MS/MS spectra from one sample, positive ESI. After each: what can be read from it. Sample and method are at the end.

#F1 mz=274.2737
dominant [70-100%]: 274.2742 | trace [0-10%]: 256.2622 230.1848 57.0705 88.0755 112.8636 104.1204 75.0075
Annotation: Composition C16H36NO2+; not identified further. Elutes at 148 s.

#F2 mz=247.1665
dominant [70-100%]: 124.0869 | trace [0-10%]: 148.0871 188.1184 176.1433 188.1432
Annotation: Ion formula probably C12H19N6+. Another ion of the same compound would help confirm this. (p = 0.87). Elutes at 354 s.
Assigned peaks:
124.0869: C6H10N3+
148.0871: C8H10N3+ loss of C4H9N3

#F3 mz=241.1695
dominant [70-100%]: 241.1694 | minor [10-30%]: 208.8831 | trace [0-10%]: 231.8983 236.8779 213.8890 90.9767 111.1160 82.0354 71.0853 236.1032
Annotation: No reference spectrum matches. Formula: undetermined. Elutes at 357 s.

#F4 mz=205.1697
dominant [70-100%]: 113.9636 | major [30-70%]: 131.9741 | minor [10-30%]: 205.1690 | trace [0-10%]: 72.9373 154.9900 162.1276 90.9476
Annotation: Ion formula probably C13H21N2+. This spectrum alone may not be enough to confirm it. Much of the strong signal is not assigned to this ion. Elutes at 637 s.

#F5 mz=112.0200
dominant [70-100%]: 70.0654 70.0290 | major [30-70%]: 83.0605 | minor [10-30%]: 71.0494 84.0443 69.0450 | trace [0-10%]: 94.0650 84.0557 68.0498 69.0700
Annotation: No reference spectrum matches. Formula: undetermined. Elutes at 344 s.

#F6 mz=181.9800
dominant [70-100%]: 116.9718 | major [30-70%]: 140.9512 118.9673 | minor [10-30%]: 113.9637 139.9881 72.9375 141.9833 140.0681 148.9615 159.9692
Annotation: Reads as inorganic or metal-containing ion. (p = 0.80). Elutes at 395 s.

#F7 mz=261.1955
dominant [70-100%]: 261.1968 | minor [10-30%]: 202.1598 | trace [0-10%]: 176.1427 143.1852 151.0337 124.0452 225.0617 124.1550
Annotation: Composition C16H25N2O+; not identified further. This scan alone may not settle the call. Elutes at 162 s.

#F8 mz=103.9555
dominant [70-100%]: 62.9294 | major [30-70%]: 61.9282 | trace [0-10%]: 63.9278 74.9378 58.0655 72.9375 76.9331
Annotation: Reads as inorganic or metal-containing ion. (p = 0.80). Elutes at 359 s.

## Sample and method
Mass spectrometer: Q Exactive
Sample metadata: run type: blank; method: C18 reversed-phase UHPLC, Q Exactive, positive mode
Project: SEED - Rat Cecum
Tags: SEED, CMI, rat, cecum
